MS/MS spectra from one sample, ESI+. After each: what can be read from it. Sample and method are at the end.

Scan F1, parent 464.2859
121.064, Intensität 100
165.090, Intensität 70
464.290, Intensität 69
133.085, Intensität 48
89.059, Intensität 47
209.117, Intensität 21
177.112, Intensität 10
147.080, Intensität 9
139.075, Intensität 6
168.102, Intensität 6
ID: Formula candidates: C22H42NO9+ (score 0.79, explains 84%). Assuming C22H42NO9+: main product ions: 209.117 C12H17O3+, 177.112 C8H17O4+, 168.102 C9H14NO2+, 165.090 C10H13O2+, 147.080 C10H11O+, 139.075 C8H11O2+, 133.085 C6H13O3+, 121.064 C8H9O+, 89.059 C4H9O2+. Elutes at 6.1 min.

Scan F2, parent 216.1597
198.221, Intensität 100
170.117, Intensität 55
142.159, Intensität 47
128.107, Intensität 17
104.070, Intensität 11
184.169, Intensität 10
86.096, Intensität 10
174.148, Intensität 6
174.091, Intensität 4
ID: The ion is C11H22NO3+. Elutes at 6.1 min.
Peaks: 174.148 = C9H20NO2+ | 170.117 = C9H16NO2+ | 142.159 = C9H20N+ | 128.107 = C7H14NO+ | 104.070 = C4H10NO2+ | 86.096 = C5H12N+

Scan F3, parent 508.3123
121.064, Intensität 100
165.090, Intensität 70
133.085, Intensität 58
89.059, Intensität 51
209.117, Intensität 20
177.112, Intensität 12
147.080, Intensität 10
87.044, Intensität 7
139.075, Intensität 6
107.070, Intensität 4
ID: Likely OCCOCCOCCOCCOCCOCCOCCOCCOCCOc1ccccc1 (C24H42O10, [M+NH4]+). Elutes at 6.2 min.
Peaks: 209.117 = C12H17O3+ (*CCOCCOCCOc1ccccc1) | 177.112 = C8H17O4+ (*CCOCCOCCOCCO) | 165.090 = C10H13O2+ (*CCOCCOc1ccccc1) | 147.080 = C10H11O+ | 139.075 = C8H11O2+ (*OCCOc1ccccc1) | 133.085 = C6H13O3+ (*CCOCCOCCO) | 121.064 = C8H9O+ (*CCOc1ccccc1) | 89.059 = C4H9O2+ (*CCOCCO) | 87.044 = C4H7O2+
Chance of each structure for C24H42O10 [M+NH4]+: OCCOCCOCCOCCOCCOCCOCCOCCOCCOc1ccccc1, p=76% | none of these, p=24%

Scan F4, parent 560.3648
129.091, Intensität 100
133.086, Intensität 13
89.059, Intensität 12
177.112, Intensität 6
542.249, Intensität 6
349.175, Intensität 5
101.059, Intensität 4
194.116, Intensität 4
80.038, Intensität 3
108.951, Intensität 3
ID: Best ion formula, uncertain: C25H54NO12+. This spectrum alone may not be enough to confirm it. Elutes at 6.3 min.
Peaks: 194.116 = C11H16NO2+ | 177.112 = C8H17O4+ | 133.086 = C6H13O3+ | 129.091 = C7H13O2+ | 101.059 = C5H9O2+ | 89.059 = C4H9O2+

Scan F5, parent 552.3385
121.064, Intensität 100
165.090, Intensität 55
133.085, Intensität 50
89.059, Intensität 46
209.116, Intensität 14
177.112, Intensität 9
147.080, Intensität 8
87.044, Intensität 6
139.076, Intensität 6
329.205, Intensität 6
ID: Likely OCCOCCOCCOCCOCCOCCOCCOCCOCCOCCOc1ccccc1 (C26H46O11, [M+NH4]+). Elutes at 6.3 min.
Peaks: 209.116 = C12H17O3+ (*CCOCCOCCOc1ccccc1) | 177.112 = C8H17O4+ (*CCOCCOCCOCCO) | 165.090 = C10H13O2+ (*CCOCCOc1ccccc1) | 147.080 = C10H11O+ | 139.076 = C8H11O2+ (*OCCOc1ccccc1) | 133.085 = C6H13O3+ (*CCOCCOCCO) | 121.064 = C8H9O+ (*CCOc1ccccc1) | 89.059 = C4H9O2+ (*CCOCCO) | 87.044 = C4H7O2+
Chance of each structure for C26H46O11 [M+NH4]+: OCCOCCOCCOCCOCCOCCOCCOCCOCCOCCOc1ccccc1, p=73% | none of these, p=27%

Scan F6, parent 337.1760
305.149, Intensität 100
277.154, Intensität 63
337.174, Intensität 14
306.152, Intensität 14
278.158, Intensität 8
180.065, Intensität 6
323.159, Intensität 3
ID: Best ion formula, uncertain: C17H25N2O5+. Elutes at 6.4 min.
Peaks: 337.174 = C17H25N2O5+ (precursor) | 305.149 = C16H21N2O4+ | 277.154 = C15H21N2O3+ | 180.065 = C9H10NO3+

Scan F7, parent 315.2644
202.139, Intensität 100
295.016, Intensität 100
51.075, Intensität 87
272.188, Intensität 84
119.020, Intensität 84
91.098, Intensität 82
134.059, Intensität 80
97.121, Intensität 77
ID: Best ion formula, uncertain: C17H35N2O3+. This scan alone may not settle the call. Elutes at 6.4 min.

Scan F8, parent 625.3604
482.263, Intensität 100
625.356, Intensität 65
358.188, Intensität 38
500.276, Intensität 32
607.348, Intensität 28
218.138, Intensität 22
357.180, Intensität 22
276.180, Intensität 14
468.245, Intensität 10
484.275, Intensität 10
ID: Ion C34H49N4O7+, likely [M+H]+ of C34H48N4O7; structure open. Class: Tetrapyrroles and derivatives. Elutes at 6.4 min.
Peaks: 625.356 = C34H49N4O7+ (precursor) | 607.348 = C34H47N4O6+ | 500.276 = C32H38NO4+ | 482.263 = C27H36N3O5+ | 358.188 = C20H26N2O4+• | 357.180 = C20H25N2O4+ | 276.180 = C13H26NO5+ | 218.138 = C10H20NO4+

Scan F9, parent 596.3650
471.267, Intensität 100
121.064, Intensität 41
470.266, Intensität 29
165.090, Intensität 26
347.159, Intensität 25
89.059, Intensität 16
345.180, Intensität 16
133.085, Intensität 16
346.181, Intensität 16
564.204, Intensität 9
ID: Best ion formula, uncertain: C28H54NO12+. Elutes at 6.4 min.
Peaks: 165.090 = C10H13O2+ | 133.085 = C6H13O3+ | 121.064 = C8H9O+ | 89.059 = C4H9O2+
Chance of each structure for C28H50O12 [M+NH4]+: OCCOCCOCCOCCOCCOCCOCCOCCOCCOCCOCCOc1ccccc1, p=16% | none of these, p=84%

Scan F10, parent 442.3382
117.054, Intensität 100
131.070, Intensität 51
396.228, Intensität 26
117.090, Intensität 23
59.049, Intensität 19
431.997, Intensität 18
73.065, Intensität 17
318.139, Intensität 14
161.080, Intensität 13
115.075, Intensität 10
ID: Tentatively PPG (7), CC(O)COC(C)COC(C)COC(C)COC(C)COC(C)COC(C)CO (C21H44O8, [M+NH4]+). Elutes at 6.4 min.
Peaks: 161.080 = C7H13O4+ | 131.070 = C6H11O3+ | 117.090 = C6H13O2+ | 117.054 = C5H9O3+ | 115.075 = C6H11O2+ | 73.065 = C4H9O+ | 59.049 = C3H7O+
Chance of each structure for C21H44O8 [M+NH4]+: PPG (7), CC(O)COC(C)COC(C)COC(C)COC(C)COC(C)COC(C)CO, p=62% | none of these, p=38%

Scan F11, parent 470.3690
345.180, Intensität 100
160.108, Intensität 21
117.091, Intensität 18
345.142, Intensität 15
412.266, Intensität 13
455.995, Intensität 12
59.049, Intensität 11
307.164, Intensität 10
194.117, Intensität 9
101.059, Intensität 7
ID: The ion is C23H52NO8+. This scan alone may not settle the call. Elutes at 6.5 min.

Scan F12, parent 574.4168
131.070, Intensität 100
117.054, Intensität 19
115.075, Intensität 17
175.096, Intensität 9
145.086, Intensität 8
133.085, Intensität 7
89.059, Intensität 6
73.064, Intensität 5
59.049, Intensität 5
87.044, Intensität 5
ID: Ion C27H60NO11+, likely [M+NH4]+ of C27H56O11; structure open. Elutes at 6.5 min.
Peaks: 175.096 = C8H15O4+ | 145.086 = C7H13O3+ | 133.085 = C6H13O3+ | 131.070 = C6H11O3+ | 117.054 = C5H9O3+ | 115.075 = C6H11O2+ | 89.059 = C4H9O2+ | 87.044 = C4H7O2+ | 73.064 = C4H9O+ | 59.049 = C3H7O+
Chance of each structure for C27H56O11 [M+NH4]+: CCCCCCCOCCOCCOCCOCCOCCOCCOCCOCCOCCOCCO, p=18% | CCCCCCOCCOCCOCCOCCOCCOCCOCCOCCOCCOCCOC, p=4% | none of these, p=78%

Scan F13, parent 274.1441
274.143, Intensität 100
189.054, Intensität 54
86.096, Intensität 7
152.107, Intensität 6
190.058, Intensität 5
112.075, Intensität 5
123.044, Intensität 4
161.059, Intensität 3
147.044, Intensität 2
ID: Tentatively O=C(C=CC=Cc1ccc(O)c(O)c1)N1CCCCC1 (C16H19NO3, [M+H]+). Elutes at 6.6 min.
Peaks: 274.143 = C16H20NO3+ (precursor) | 189.054 = C11H9O3+ | 161.059 = C10H9O2+ | 152.107 = C9H14NO+ | 123.044 = C7H7O2+ | 112.075 = C6H10NO+ | 86.096 = C5H12N+
Chance of each structure for C16H19NO3 [M+H]+: O=C(C=CC=Cc1ccc(O)c(O)c1)N1CCCCC1, p=66% | none of these, p=34%

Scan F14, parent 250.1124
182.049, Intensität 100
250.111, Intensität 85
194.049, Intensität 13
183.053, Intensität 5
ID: Tentatively N-(3-methylbut-2-enyl)-2-methylsulfanyl-7H-purin-6-amine, CSc1nc(NCC=C(C)C)c2[nH]cnc2n1 (C11H15N5S, [M+H]+). Elutes at 6.6 min.
Peaks: 250.111 = C11H16N5S+ (precursor) | 194.049 = C7H8N5S+ | 182.049 = C6H8N5S+
Chance of each structure for C11H15N5S [M+H]+: N-(3-methylbut-2-enyl)-2-methylsulfanyl-7H-purin-6-amine, CSc1nc(NCC=C(C)C)c2[nH]cnc2n1, p=62% | none of these, p=38%

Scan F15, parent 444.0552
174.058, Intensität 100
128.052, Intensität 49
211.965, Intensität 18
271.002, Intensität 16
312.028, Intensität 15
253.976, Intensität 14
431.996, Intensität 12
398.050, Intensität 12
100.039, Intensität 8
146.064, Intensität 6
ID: Likely Cc1onc(-c2c(Cl)cccc2Cl)c1C(=O)NCC1NC(C(=O)O)C(C)(C)S1 (C18H19Cl2N3O4S, [M+H]+). Elutes at 6.6 min.
Peaks: 271.002 = C11H9Cl2N2O2+ (*NC(=O)c1c(-c2c(Cl)cccc2Cl)noc1C) | 211.965 = C9H4Cl2NO+ | 174.058 = C7H12NO2S+ (*CC1NC(C(=O)O)C(C)(C)S1) | 128.052 = C6H10NS+ | 100.039 = C4H6NO2+
Chance of each structure for C18H19Cl2N3O4S [M+H]+: Cc1onc(-c2c(Cl)cccc2Cl)c1C(=O)NCC1NC(C(=O)O)C(C)(C)S1, p=73% | none of these, p=27%

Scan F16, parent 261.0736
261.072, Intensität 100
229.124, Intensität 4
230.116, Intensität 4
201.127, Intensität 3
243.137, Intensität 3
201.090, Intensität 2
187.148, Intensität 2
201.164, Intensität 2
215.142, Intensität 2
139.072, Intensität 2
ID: Best ion formula, uncertain: C12H14NaO5+. Possibly formed in the source. Elutes at 6.6 min.

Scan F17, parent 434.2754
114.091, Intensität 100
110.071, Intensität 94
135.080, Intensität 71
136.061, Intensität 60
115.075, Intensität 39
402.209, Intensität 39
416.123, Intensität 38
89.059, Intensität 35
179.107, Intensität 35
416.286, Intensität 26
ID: Best ion formula, uncertain: C21H40NO8+. Elutes at 6.6 min.

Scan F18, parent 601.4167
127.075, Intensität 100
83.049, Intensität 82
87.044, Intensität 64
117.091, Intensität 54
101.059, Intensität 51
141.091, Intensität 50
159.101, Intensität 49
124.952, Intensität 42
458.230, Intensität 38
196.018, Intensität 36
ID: Ion C29H61O12+, likely [M+H]+ of C29H60O12; structure open. This scan alone may not settle the call. Elutes at 6.7 min.
Peaks: 159.101 = C8H15O3+ | 141.091 = C8H13O2+ | 127.075 = C7H11O2+ | 117.091 = C6H13O2+ | 101.059 = C5H9O2+ | 87.044 = C4H7O2+ | 83.049 = C5H7O+

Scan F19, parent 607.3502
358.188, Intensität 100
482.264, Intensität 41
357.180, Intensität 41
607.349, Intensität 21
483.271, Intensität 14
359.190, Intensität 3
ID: Best ion formula, uncertain: C34H47N4O6+. Elutes at 6.8 min.
Peaks: 607.349 = C34H47N4O6+ (precursor) | 482.264 = C27H36N3O5+ | 358.188 = C20H26N2O4+• | 357.180 = C20H25N2O4+
Chance of each structure for C34H46N4O6 [M+H]+: CCC1=C(C)C(Cc2[nH]c(C=C3N=C(CC4NC(=O)C(C)C4CC)C(C)=C3CCC(=O)O)c(CCC(=O)OC)c2C)NC1=O (in silico), p=14% | CCC1=C(C)C(Cc2[nH]c(C=C3N=C(CC4NC(=O)C(C)C4CC)C(C)=C3CCC(=O)OC)c(CCC(=O)O)c2C)NC1=O (in silico), p=3% | none of these, p=83%

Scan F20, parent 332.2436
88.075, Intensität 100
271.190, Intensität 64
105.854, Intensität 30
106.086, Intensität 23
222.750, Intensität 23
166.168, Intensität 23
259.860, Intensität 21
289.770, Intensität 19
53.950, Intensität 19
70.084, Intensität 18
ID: Best ion formula, uncertain: C17H34NO5+. Elutes at 6.8 min.
Peaks: 271.190 = C15H27O4+ | 106.086 = C4H12NO2+ | 88.075 = C4H10NO+

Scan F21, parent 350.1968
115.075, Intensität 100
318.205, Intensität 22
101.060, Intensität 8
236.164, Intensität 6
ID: Best ion formula, uncertain: C19H28NO5+. Elutes at 6.8 min.
Peaks: 236.164 = C14H22NO2+ | 115.075 = C6H11O2+ | 101.060 = C5H9O2+

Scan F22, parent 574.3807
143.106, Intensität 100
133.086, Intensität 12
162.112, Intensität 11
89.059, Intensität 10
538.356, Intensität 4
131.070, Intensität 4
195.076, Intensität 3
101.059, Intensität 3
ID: Tentatively CCCCCC(=O)OCCOCCOCCOCCOCCOCCOCCOCCOCCOCCO (C26H52O12, [M+NH4]+). Elutes at 6.9 min.
Peaks: 538.356 = C26H52NO10+ | 162.112 = C7H16NO3+ | 143.106 = C8H15O2+ | 133.086 = C6H13O3+ | 131.070 = C6H11O3+ | 89.059 = C4H9O2+
Chance of each structure for C26H52O12 [M+NH4]+: CCCCCC(=O)OCCOCCOCCOCCOCCOCCOCCOCCOCCOCCO, p=69% | none of these, p=31%

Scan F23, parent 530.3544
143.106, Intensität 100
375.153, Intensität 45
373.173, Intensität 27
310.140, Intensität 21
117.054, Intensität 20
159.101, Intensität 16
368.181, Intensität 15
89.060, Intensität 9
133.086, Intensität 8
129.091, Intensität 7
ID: Best ion formula, uncertain: C24H52NO11+. Elutes at 6.9 min.
Peaks: 159.101 = C8H15O3+ | 143.106 = C8H15O2+ | 133.086 = C6H13O3+ | 129.091 = C7H13O2+ | 117.054 = C5H9O3+ | 89.060 = C4H9O2+

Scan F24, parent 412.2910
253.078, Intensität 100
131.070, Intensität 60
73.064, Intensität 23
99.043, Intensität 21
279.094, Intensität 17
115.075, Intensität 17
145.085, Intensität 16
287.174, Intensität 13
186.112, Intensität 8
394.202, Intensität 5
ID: Ion C19H42NO8+, likely [M+NH4]+ of C19H38O8; structure open. This scan alone may not settle the call. Elutes at 7.0 min.
Peaks: 186.112 = C9H16NO3+ | 145.085 = C7H13O3+ | 131.070 = C6H11O3+ | 115.075 = C6H11O2+ | 99.043 = C5H7O2+ | 73.064 = C4H9O+

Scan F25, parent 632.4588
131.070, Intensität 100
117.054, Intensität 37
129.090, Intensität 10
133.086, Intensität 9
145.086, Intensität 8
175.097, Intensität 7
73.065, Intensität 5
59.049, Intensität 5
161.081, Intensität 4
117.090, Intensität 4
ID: Best ion formula, uncertain: C30H66NO12+. Elutes at 7.1 min.
Peaks: 175.097 = C8H15O4+ | 161.081 = C7H13O4+ | 145.086 = C7H13O3+ | 133.086 = C6H13O3+ | 131.070 = C6H11O3+ | 129.090 = C7H13O2+ | 117.090 = C6H13O2+ | 117.054 = C5H9O3+ | 73.065 = C4H9O+ | 59.049 = C3H7O+

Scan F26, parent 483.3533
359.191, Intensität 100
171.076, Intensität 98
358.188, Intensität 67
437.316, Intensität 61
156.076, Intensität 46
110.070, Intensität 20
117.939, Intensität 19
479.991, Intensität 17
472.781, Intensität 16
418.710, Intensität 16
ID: Best ion formula, uncertain: C24H51O9+. This scan alone may not settle the call. Elutes at 7.1 min.

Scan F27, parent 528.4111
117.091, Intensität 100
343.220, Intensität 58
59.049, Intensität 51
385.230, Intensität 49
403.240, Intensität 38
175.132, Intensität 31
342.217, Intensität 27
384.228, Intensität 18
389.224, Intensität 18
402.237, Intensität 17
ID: Ion C26H58NO9+, likely [M+NH4]+ of C26H54O9; structure open. Elutes at 7.1 min.

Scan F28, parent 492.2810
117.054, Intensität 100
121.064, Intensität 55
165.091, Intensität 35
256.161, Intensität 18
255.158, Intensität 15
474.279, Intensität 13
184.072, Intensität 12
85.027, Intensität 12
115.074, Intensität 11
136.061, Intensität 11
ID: Low-mass fragments fit 165.091 C10H13O2+, 136.061 C5H6N5+, 121.064 C8H9O+, 117.054 C5H9O3+. Elutes at 7.1 min.

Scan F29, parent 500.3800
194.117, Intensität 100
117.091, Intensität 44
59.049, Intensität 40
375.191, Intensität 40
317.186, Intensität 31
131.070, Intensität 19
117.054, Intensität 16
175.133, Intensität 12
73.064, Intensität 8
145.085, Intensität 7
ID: The ion is C24H54NO9+. This scan alone may not settle the call. Elutes at 7.1 min.
Peaks: 194.117 = C11H16NO2+ | 175.133 = C9H19O3+ | 145.085 = C7H13O3+ | 131.070 = C6H11O3+ | 117.091 = C6H13O2+ | 117.054 = C5H9O3+ | 73.064 = C4H9O+ | 59.049 = C3H7O+

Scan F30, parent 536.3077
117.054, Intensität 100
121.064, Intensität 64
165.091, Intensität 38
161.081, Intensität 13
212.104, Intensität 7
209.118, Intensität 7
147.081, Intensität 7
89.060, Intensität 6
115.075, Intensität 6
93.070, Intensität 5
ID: Tentatively COC(=O)COCCOCCOCCOCCOCCOCCOCCOCCOc1ccccc1 (C25H42O11, [M+NH4]+). Class: Phenol ethers. Elutes at 7.2 min.
Peaks: 165.091 = C10H13O2+ | 161.081 = C7H13O4+ | 147.081 = C10H11O+ | 121.064 = C8H9O+ | 117.054 = C5H9O3+ | 115.075 = C6H11O2+ | 93.070 = C7H9+ | 89.060 = C4H9O2+
Chance of each structure for C25H42O11 [M+NH4]+: COC(=O)COCCOCCOCCOCCOCCOCCOCCOCCOc1ccccc1, p=56% | O=C(O)CCOCCOCCOCCOCCOCCOCCOCCOCCOc1ccccc1, p=8% | none of these, p=36%

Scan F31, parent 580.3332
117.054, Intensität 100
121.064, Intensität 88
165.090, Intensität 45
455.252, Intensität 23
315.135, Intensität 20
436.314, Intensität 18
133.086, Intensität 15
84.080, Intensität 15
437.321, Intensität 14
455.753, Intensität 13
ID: Best ion formula, uncertain: C27H50NO12+. Elutes at 7.2 min.
Peaks: 165.090 = C10H13O2+ | 133.086 = C6H13O3+ | 121.064 = C8H9O+ | 117.054 = C5H9O3+ | 84.080 = C5H10N+

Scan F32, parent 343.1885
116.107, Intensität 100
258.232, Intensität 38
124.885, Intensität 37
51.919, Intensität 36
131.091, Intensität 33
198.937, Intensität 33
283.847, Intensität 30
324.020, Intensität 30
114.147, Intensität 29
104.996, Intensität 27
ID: Best ion formula, uncertain: C14H32O7P+. This scan alone may not settle the call. Elutes at 7.3 min.

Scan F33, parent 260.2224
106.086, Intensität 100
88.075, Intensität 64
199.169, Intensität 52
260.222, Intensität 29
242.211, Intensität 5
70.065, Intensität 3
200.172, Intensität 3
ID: Likely N,N-bis(2-hydroxyethyl)decanamide, CCCCCCCCCC(=O)N(CCO)CCO (C14H29NO3, [M+H]+). Class: Fatty Acyls. Elutes at 7.3 min.
Peaks: 260.222 = C14H30NO3+ (precursor) | 242.211 = C14H28NO2+ | 199.169 = C12H23O2+ | 106.086 = C4H12NO2+ (*N(CCO)CCO) | 88.075 = C4H10NO+
Chance of each structure for C14H29NO3 [M+H]+: N,N-bis(2-hydroxyethyl)decanamide, CCCCCCCCCC(=O)N(CCO)CCO, p=77% | none of these, p=23%

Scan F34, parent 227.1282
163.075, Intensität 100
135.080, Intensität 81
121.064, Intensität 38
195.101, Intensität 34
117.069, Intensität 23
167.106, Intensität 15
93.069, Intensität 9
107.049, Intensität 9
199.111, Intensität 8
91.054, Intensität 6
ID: Ion C12H19O4+, likely [M+H]+ of C12H18O4; structure open. Elutes at 7.4 min.
Peaks: 195.101 = C11H15O3+ | 167.106 = C10H15O2+ | 163.075 = C10H11O2+ | 135.080 = C9H11O+ | 121.064 = C8H9O+ | 117.069 = C9H9+ | 107.049 = C7H7O+ | 93.069 = C7H9+ | 91.054 = C7H7+
Chance of each structure for C12H18O4 [M+H]+: dimethyl deca-2,4-dienedioate, COC(=O)C=CC=CCCCCC(=O)OC, p=12% | COC(=O)C1=COC(OC)C2C(C)CCC12, p=8% | none of these, p=80%

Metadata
Source given for the study: environmental samples
Acquired on: LTQ Orbitrap Elite
Study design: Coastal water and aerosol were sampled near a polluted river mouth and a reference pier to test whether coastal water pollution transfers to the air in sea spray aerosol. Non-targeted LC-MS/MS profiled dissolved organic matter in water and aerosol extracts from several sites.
Material: seawater or river water
Method: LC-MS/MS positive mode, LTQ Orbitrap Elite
Latitude and longitude as deposited: 32.55 N, 117.08 W
Setting: river water (Tijuana River)
Extract: PPL solid-phase extraction
Site: Tijuana River
Title: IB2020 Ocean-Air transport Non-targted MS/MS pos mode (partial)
